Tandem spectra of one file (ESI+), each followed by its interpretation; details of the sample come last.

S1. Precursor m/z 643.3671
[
	(243.1342,100)
	(201.1235,95)
	(401.2400,32)
	(283.1291,9)
	(165.1025,6) C9H13N2O+
	(244.1378,6)
	(202.1271,5)
	(144.1021,5) C7H14NO2+
	(183.1131,4) C9H15N2O2+
]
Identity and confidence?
Best ion formula, uncertain: C29H51N6O10+. This ion alone may not settle the call. (p = 0.67). Observed at 3.2 min.

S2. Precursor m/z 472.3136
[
	(284.1971,100) C14H26N3O3+
	(213.1599,93) C11H21N2O2+
	(171.1130,91) C8H15N2O2+
	(185.1650,63) C10H21N2O+
	(143.1181,55) C7H15N2O+
	(355.2707,29) C18H35N4O3+
	(260.1608,19) C11H22N3O4+
	(189.1235,19) C8H17N2O3+
	(383.2656,12) C19H35N4O4+ loss of C3H7NO2
	(285.2007,9)
	(270.1814,6) C13H24N3O3+
	(214.1635,5)
	(267.2069,5) C15H27N2O2+
	(472.3136,5) precursor
]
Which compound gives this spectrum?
Best ion formula, uncertain: C22H42N5O6+. (p = 0.84). Observed at 3.2 min.

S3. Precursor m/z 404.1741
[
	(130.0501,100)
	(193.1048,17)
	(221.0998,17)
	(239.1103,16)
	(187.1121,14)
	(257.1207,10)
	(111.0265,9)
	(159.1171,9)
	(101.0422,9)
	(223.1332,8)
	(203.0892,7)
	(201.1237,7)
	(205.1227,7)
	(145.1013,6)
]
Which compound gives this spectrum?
Candidate ion formulas, none certain: C18H30NO7S+, score 0.45. Small ions: 159.1171 C12H15+, 145.1013 C11H13+, 130.0501 C5H8NO3+. Observed at 3.2 min.

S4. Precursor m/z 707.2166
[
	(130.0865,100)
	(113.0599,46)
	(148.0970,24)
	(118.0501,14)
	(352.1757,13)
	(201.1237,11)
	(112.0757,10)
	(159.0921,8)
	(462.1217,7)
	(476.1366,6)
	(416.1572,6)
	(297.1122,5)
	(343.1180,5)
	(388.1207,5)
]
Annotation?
Small ions: 159.0921 C10H11N2+, 148.0970 C6H14NO3+, 130.0865 C6H12NO2+, 118.0501 C4H8NO3+, 113.0599 C6H9O2+, 112.0757 C6H10NO+. Observed at 3.2 min.

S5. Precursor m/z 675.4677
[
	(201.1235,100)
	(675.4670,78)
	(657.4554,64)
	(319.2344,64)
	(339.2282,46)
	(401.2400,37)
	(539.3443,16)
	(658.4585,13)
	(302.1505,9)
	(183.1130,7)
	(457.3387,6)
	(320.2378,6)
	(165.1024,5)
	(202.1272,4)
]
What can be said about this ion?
Candidate ion formulas, none certain: C37H63N4O7+, score 0.17. Mass differences fit H2O to 657.4554. Observed at 3.2 min.

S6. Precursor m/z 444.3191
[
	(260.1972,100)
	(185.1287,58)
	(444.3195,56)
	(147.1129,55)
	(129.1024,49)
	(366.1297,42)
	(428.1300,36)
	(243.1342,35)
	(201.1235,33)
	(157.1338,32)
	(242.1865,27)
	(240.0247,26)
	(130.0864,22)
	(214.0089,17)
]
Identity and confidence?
Small ions: 157.1338 C8H17N2O+, 147.1129 C6H15N2O2+, 130.0864 C6H12NO2+, 129.1024 C6H13N2O+. Observed at 3.2 min.

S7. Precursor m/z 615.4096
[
	(255.1706,100) C13H23N2O3+
	(201.1235,86)
	(385.2449,35) C18H33N4O5+
	(615.4087,29) precursor
	(345.2501,29) C16H33N4O4+
	(361.2450,26) C16H33N4O5+
	(319.2343,24) C14H31N4O4+
	(297.1810,24)
	(185.1287,20) C9H17N2O2+
	(227.1392,18) C11H19N2O3+
	(401.2400,13) C18H33N4O6+
	(373.2817,10) C18H37N4O4+
	(183.1132,10) C9H15N2O2+
	(283.1290,9)
]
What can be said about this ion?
Best ion formula, uncertain: C29H55N6O8+. (p = 0.83). Observed at 3.2 min.

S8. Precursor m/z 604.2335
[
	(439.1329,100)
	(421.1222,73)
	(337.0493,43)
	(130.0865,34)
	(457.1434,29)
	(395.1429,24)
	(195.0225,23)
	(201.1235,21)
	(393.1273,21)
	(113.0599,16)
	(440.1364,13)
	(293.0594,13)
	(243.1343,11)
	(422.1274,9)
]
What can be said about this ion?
Small ions: 130.0865 C6H12NO2+, 113.0599 C6H9O2+. Observed at 3.3 min.

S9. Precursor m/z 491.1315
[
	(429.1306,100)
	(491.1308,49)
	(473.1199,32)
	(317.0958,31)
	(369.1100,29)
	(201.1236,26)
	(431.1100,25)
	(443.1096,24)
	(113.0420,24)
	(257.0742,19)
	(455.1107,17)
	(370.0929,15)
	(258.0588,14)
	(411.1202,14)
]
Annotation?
Candidate ion formulas, none certain: C23H27N2O6S2+, score 0.13. Mass differences fit H2O to 473.1199, 2 H2O to 455.1107, C2H4O2 to 431.1100. Observed at 3.3 min.

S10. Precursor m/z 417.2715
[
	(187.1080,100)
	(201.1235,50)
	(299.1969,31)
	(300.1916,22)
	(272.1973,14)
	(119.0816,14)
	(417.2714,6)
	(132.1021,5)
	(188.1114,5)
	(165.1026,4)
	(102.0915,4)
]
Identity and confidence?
Candidate ion formulas, none certain: C19H37N4O6+, score 0.12. Small ions: 119.0816 C4H11N2O2+. Observed at 3.3 min.

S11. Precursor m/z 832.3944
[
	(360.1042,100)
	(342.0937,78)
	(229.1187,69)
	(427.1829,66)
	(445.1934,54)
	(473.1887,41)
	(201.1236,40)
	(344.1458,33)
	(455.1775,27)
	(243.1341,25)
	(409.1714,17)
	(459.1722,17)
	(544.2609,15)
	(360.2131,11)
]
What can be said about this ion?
No annotation. Observed at 3.3 min.

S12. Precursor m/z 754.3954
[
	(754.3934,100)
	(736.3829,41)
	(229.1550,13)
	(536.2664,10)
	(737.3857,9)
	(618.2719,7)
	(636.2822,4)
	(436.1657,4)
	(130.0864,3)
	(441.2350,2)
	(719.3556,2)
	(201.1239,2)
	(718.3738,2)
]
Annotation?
Mass differences fit H2O to 736.3829. Small ions: 130.0864 C6H12NO2+. Observed at 3.3 min.

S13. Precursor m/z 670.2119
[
	(124.0395,100) C6H6NO2+
	(130.0864,44) C6H12NO2+
	(408.1115,38) C15H22NO12+
	(523.1210,34) C27H23O11+
	(549.1364,22) C29H25O11+
	(114.0373,22)
	(187.0173,21)
	(113.0598,16) C6H9O2+
	(148.0970,13) C6H14NO3+
	(439.1327,11) C16H25NO13+•
	(567.1461,11)
	(360.1443,10) C19H22NO6+
	(457.1431,9) C31H21O4+
	(473.1749,9) C32H25O4+
]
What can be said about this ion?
Best ion formula, uncertain: C33H36NO14+. (p = 0.64). Observed at 3.3 min.

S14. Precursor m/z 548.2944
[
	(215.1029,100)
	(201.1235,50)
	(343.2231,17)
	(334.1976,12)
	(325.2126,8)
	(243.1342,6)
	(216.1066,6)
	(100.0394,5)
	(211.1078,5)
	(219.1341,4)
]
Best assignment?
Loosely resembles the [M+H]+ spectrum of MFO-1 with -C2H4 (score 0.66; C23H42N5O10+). Observed at 3.4 min.

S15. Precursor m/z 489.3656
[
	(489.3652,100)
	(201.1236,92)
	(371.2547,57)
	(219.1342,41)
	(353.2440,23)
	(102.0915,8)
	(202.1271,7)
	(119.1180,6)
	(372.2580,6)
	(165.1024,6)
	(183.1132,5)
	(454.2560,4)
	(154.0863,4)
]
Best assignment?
Small ions: 165.1024 C9H13N2O+, 119.1180 C5H15N2O+, 102.0915 C5H12NO+. Observed at 3.4 min.

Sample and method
Species: Streptomyces sp.
MS platform: Q Exactive
Sample: method: C18 reversed phase, positive mode DDA, Q Exactive; extract: methanol; time: 14 days; material: culture extract; medium: ISP-2 agar
Project: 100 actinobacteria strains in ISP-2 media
